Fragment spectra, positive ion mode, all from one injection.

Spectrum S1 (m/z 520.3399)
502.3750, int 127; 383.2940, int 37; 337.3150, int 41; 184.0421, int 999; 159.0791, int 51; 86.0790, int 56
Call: Best ion formula, uncertain: C26H51NO7P+. This scan alone may not settle the call. RT 19.4 min.

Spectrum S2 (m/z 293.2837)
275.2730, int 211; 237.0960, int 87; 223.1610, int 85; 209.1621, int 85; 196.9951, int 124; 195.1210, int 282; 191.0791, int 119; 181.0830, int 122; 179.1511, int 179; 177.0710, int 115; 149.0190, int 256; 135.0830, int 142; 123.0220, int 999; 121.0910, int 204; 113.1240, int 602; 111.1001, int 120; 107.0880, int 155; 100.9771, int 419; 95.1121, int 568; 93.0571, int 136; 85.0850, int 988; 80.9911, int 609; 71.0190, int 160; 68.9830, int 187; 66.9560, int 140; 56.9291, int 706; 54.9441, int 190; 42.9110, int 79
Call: Best ion formula, uncertain: C20H37O+. RT 19.4 min.

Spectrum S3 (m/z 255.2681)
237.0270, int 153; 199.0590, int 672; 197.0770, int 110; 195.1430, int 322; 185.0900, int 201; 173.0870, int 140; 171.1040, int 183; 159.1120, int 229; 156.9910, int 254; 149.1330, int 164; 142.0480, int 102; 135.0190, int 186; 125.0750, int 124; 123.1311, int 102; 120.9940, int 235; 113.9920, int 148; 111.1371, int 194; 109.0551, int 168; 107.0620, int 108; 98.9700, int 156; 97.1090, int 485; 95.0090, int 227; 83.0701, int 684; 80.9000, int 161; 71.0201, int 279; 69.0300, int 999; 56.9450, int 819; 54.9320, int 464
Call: No confident formula. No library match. RT 19.4 min.

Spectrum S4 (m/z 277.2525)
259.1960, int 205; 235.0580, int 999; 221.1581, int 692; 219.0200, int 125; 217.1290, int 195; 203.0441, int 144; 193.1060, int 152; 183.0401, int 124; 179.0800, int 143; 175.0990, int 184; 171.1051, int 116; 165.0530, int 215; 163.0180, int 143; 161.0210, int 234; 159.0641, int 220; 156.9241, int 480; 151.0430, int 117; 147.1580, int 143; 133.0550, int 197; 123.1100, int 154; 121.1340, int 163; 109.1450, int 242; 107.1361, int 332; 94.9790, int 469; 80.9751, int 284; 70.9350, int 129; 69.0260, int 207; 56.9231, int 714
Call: Composition C19H33O+; not identified further. This scan alone may not settle the call. Much of the strong signal is not assigned to this ion. RT 19.4 min.

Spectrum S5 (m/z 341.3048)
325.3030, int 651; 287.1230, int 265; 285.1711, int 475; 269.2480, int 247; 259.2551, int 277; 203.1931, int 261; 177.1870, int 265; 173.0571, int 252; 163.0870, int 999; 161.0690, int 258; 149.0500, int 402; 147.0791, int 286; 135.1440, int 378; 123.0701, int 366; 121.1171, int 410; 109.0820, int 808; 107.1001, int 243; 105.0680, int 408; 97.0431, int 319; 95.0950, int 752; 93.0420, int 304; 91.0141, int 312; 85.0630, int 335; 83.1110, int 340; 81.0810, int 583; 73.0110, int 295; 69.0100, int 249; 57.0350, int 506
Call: Best ion formula, uncertain: C21H41O3+. This scan alone may not settle the call. Much of the strong signal is not assigned to this ion. RT 19.4 min.

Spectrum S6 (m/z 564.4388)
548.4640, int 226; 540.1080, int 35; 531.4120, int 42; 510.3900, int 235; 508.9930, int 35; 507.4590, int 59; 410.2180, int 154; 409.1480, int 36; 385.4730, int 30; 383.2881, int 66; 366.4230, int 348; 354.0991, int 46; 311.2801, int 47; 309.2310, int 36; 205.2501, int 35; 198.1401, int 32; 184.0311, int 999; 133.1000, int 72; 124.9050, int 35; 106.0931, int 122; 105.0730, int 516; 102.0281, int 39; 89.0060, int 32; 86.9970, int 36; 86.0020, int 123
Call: Composition C30H63NO6P+; not identified further. This scan alone may not settle the call. RT 19.4 min.

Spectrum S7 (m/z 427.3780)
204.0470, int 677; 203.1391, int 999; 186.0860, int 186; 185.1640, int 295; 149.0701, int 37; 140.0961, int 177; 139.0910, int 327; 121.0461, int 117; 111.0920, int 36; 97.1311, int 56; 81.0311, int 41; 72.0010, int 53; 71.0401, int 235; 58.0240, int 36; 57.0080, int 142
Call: Composition C26H51O4+; not identified further. This scan alone may not settle the call. Much of the strong signal is not assigned to this ion. RT 19.4 min.

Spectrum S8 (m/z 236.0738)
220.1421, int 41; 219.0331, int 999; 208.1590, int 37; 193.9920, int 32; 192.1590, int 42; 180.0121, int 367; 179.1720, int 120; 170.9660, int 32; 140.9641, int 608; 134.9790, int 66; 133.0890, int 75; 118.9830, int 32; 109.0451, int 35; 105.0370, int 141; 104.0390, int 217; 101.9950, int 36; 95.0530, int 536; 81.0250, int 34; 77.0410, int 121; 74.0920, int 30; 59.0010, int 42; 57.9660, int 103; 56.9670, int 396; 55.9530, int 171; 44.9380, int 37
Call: Best ion formula, uncertain: C12H14NO2S+. RT 19.4 min.

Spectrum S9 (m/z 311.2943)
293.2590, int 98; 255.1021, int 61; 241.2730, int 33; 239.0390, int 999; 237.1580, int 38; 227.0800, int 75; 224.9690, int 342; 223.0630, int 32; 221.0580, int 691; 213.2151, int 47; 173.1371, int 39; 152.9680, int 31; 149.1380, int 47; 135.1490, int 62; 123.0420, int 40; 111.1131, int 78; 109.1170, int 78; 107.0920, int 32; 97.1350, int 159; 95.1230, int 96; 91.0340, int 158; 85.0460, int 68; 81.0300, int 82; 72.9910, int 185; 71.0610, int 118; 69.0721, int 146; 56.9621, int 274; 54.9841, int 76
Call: Best ion formula, uncertain: C20H39O2+. Much of the strong signal is not assigned to this ion. RT 19.4 min.

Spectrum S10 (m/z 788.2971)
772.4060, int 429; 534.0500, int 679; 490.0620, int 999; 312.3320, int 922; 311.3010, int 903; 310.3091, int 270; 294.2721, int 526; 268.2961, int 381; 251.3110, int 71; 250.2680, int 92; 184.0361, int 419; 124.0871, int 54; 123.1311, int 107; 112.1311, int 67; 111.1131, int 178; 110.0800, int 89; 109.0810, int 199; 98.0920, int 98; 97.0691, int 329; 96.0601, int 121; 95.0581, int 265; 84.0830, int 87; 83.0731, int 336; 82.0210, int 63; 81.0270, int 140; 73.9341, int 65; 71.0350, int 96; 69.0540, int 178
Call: Best ion formula, uncertain: C35H50NO19+. Much of the strong signal is not assigned to this ion. RT 19.4 min.

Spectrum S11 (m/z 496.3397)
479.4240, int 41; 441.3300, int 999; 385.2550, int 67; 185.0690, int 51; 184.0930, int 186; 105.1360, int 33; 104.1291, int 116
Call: Best ion formula, uncertain: C24H51NO7P+. This scan alone may not settle the call. RT 19.4 min.

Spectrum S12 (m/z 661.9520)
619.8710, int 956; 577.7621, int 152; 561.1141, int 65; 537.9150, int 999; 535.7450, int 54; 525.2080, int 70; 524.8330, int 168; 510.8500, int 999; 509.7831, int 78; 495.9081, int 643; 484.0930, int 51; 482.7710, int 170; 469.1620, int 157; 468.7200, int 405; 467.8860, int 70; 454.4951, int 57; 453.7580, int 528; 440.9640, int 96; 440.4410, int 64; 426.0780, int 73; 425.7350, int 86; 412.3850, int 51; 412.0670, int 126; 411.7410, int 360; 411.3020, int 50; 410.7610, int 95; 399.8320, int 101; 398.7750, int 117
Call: Likely inorganic or metal-containing ion. Confidence 0.65. RT 19.4 min.

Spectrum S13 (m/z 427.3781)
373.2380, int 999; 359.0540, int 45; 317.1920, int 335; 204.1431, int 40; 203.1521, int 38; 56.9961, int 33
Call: Composition C26H51O4+; not identified further. This scan alone may not settle the call. Much of the strong signal is not assigned to this ion. RT 19.4 min.

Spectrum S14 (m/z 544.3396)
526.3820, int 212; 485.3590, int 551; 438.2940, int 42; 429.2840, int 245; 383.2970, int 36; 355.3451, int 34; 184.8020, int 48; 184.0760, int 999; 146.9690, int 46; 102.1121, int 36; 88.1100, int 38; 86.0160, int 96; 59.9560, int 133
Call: C28H51NO7P+; most likely C28H50NO7P as [M+H]+. No structure assigned. RT 19.4 min.

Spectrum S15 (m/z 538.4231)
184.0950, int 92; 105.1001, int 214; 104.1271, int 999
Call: Best ion formula, uncertain: C28H61NO6P+. This scan alone may not settle the call. Much of the strong signal is not assigned to this ion. RT 19.4 min.

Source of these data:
Source: Homo sapiens
Mass spectrometer: Orbitrap Eclipse
Method: MS/MS in quadrupole linear ion trap
Material: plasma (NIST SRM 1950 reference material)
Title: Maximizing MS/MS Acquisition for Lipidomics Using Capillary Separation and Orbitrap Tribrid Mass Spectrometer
